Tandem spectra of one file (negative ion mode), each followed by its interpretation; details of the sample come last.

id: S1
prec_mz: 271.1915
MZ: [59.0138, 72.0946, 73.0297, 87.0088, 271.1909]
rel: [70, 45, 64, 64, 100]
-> Ion formula probably C15H27O4-. Estimated probability 0.90. The spectrum may be mixed. RT = 17.9 min CE 30.
Assigned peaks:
271.1909 = C15H27O4- precursor
87.0088 = C3H3O3-
73.0297 = C3H5O2-
59.0138 = C2H3O2-

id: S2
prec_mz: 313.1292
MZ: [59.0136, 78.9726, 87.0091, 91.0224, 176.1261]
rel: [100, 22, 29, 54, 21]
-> Ion formula probably C15H21O7-. Another ion of the same compound would help confirm this. Estimated probability 0.81. The spectrum may be mixed. RT = 17.9 min CE 30.
Assigned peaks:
87.0091 = C3H3O3-
59.0136 = C2H3O2-

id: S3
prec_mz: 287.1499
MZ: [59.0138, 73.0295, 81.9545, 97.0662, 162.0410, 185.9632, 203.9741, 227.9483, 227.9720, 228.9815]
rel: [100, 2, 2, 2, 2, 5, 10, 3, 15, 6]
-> Ion formula probably C14H23O6-. Estimated probability 0.57. The spectrum may be mixed. RT = 17.9 min CE 30.
Assigned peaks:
59.0138 = C2H3O2-

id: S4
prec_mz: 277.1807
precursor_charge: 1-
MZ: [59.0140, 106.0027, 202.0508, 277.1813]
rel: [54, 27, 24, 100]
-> Ion formula probably C17H25O3-. Estimated probability 0.89. The spectrum may be mixed. RT = 17.9 min CE 30.
Assigned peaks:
277.1813 = C17H25O3- precursor
59.0140 = C2H3O2-

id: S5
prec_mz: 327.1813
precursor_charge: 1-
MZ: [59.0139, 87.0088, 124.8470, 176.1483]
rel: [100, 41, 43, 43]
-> Ion formula probably C17H27O6-. A better scan would help confirm this. Estimated probability 0.89. The spectrum may be mixed. RT = 17.9 min CE 30.
Assigned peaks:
87.0088 = C3H3O3-
59.0139 = C2H3O2-

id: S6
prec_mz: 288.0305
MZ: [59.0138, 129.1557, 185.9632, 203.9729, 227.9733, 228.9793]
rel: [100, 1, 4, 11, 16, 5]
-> Candidate ion formulas, none certain: C7H15NO7PS- (85% of fragment height). The spectrum may be mixed. RT = 17.9 min CE 30.

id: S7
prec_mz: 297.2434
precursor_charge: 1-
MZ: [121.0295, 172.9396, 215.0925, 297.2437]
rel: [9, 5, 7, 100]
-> Composition C18H33O3-; not identified further. A better scan would help confirm this. The spectrum may be mixed. RT = 17.9 min CE 30.

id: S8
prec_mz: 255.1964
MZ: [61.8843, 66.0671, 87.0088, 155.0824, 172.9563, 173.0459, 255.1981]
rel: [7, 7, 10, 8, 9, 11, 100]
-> Ion formula probably C15H27O3-. A better scan would help confirm this. The spectrum may be mixed. RT = 17.9 min CE 30.

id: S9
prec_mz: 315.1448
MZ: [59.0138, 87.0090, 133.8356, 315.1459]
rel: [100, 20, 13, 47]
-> Composition C15H23O7-; not identified further. A better scan would help confirm this. Estimated probability 0.93. The spectrum may be mixed. RT = 17.9 min CE 30.
Assigned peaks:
315.1459 = C15H23O7- precursor
87.0090 = C3H3O3-
59.0138 = C2H3O2-

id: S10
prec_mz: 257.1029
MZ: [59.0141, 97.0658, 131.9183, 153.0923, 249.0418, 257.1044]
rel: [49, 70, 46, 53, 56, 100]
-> Ion formula probably C12H17O6-. Estimated probability 0.72. The spectrum may be mixed. RT = 17.9 min CE 30.
Possible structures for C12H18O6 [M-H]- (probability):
O=C1OC2(CCCCC2)OC1=CC(O)C(O)CO (18%)
none of these (82%)
Assigned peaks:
257.1044 = C12H17O6- precursor
153.0923 = C9H13O2-
97.0658 = C6H9O-
59.0141 = C2H3O2-

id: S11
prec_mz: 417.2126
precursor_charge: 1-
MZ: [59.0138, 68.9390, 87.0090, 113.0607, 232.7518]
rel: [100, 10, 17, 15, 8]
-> Ion formula probably C20H33O9-. Estimated probability 0.87. The spectrum may be mixed. RT = 17.9 min CE 30.
Assigned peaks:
113.0607 = C6H9O2-
87.0090 = C3H3O3-
59.0138 = C2H3O2-

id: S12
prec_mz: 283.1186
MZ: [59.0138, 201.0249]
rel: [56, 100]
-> Ion formula probably C14H19O6-. A better scan would help confirm this. The spectrum may be mixed. RT = 17.9 min CE 30.

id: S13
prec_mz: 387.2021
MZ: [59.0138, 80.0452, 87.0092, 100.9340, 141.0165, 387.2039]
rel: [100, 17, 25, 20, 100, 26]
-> Ion formula probably C19H31O8-. A better scan would help confirm this. The spectrum may be mixed. RT = 17.9 min CE 30.

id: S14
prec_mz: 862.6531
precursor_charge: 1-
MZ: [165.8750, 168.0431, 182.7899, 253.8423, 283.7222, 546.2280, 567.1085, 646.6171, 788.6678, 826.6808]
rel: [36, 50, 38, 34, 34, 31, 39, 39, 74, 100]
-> Ion formula probably C47H93NO10P-. Some main peaks are unassigned, so the spectrum may be mixed. RT = 17.9 min CE 30.

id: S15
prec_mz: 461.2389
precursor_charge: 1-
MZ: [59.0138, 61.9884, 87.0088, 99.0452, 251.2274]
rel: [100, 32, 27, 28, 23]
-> Ion formula probably C22H37O10-. Estimated probability 0.89. The spectrum may be mixed. RT = 17.9 min CE 30.
Assigned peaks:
99.0452 = C5H7O2-
87.0088 = C3H3O3-
59.0138 = C2H3O2-

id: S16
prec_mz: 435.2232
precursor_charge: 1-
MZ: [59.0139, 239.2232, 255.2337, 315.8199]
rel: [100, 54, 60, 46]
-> Ion formula probably C20H35O10-. A better scan would help confirm this. Estimated probability 0.83. RT = 17.9 min CE 30.
Assigned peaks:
255.2337 = C16H31O2-
59.0139 = C2H3O2-

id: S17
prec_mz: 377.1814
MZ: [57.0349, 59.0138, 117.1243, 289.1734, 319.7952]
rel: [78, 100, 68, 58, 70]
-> Ion formula probably C17H29O9-. Some main peaks are unassigned, so the spectrum may be mixed. The spectrum may be mixed. RT = 17.9 min CE 30.

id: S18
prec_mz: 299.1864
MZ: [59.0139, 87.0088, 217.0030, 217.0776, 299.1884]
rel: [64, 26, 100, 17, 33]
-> Ion formula probably C16H27O5-. Another ion of the same compound would help confirm this. The spectrum may be mixed. RT = 17.9 min CE 30.

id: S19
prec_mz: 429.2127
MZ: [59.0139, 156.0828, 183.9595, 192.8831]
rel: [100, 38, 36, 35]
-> Ion formula probably C21H33O9-. A better scan would help confirm this. Some main peaks are unassigned, so the spectrum may be mixed. The spectrum may be mixed. RT = 17.9 min CE 30.

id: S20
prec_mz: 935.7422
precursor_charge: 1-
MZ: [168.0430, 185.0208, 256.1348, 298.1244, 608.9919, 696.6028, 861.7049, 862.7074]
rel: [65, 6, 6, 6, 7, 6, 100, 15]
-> Ion formula probably C51H104N2O10P-. Estimated probability 0.71. RT = 17.9 min CE 30.
Assigned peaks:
861.7049 = C48H98N2O8P- (loss of C3H6O2)
256.1348 = C16H18NO2-
185.0208 = C6H5N2O5-
168.0430 = C4H11NO4P-

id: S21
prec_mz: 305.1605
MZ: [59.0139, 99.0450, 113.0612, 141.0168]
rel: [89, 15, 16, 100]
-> Ion formula probably C14H25O7-. A better scan would help confirm this. Estimated probability 0.79. The spectrum may be mixed. RT = 17.9 min CE 30.
Assigned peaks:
113.0612 = C6H9O2-
99.0450 = C5H7O2-
59.0139 = C2H3O2-

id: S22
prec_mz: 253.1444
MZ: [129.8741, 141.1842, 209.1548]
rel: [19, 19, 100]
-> C14H21O4-; most likely C14H22O4 as [M-H]-. No structure assigned. Estimated probability 0.84. The spectrum may be mixed. RT = 17.9 min CE 30.
Possible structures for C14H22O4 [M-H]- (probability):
C=C1C(=O)OC(CCCCCCCC)C1C(=O)O (26%)
4-methyl-2-octyl-5-oxo-2H-furan-3-carboxylic acid, CCCCCCCCC1OC(=O)C(C)=C1C(=O)O (3%)
none of these (71%)
Assigned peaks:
209.1548 = C13H21O2- (loss of CO2)

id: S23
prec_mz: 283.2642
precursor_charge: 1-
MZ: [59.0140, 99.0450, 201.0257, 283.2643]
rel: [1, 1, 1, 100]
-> C18H35O2-; most likely C18H36O2 as [M-H]-. No structure assigned. A better scan would help confirm this. Estimated probability 0.83. RT = 17.9 min CE 30.
Assigned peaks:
283.2643 = C18H35O2- precursor
99.0450 = C5H7O2-
59.0140 = C2H3O2-

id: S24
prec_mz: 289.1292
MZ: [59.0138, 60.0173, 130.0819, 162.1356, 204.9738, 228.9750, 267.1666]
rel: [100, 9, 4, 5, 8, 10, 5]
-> Ion formula probably C13H21O7-. A better scan would help confirm this. Estimated probability 0.79. The spectrum may be mixed. RT = 17.9 min CE 30.
Assigned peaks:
59.0138 = C2H3O2-

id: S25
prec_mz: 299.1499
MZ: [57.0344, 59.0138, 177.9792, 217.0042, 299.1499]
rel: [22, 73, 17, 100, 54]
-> Ion formula probably C15H23O6-. Another ion of the same compound would help confirm this. The spectrum may be mixed. RT = 17.9 min CE 30.

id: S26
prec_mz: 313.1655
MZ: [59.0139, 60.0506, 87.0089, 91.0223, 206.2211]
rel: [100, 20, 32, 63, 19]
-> Ion formula probably C16H25O6-. Estimated probability 0.64. The spectrum may be mixed. RT = 17.9 min CE 30.
Assigned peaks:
87.0089 = C3H3O3-
59.0139 = C2H3O2-

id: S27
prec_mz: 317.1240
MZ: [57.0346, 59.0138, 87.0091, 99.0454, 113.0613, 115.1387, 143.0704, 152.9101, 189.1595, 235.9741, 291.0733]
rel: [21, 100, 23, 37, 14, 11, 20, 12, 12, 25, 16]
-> Composition C14H21O8-; not identified further. A better scan would help confirm this. Estimated probability 0.97. The spectrum may be mixed. RT = 17.9 min CE 30.
Assigned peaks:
143.0704 = C7H11O3-
113.0613 = C6H9O2-
99.0454 = C5H7O2-
87.0091 = C3H3O3-
59.0138 = C2H3O2-
57.0346 = C3H5O-

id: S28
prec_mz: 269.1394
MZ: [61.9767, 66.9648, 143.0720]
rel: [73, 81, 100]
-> Ion formula probably C14H21O5-. A better scan would help confirm this. The spectrum may be mixed. RT = 17.9 min CE 30.

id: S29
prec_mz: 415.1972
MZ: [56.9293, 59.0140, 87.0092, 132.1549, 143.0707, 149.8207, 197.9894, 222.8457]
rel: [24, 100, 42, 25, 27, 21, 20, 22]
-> Composition C20H31O9-; not identified further. A better scan would help confirm this. Estimated probability 0.94. The spectrum may be mixed. RT = 17.9 min CE 30.
Assigned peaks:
143.0707 = C7H11O3-
87.0092 = C3H3O3-
59.0140 = C2H3O2-

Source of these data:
Source: Caenorhabditis elegans
MS platform: Thermo Orbitrap ID-X Tribrid
Study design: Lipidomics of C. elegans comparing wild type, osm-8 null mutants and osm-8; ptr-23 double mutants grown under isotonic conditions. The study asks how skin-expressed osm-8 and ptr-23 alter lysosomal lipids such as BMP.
Sample metadata: genotype: osm-8(dr170) mutant; material: whole worms (day 1 adults); medium: NGM plates with OP50, 51 mM NaCl; method: negative mode lipidomics, C18; time: day 1 adult
Title: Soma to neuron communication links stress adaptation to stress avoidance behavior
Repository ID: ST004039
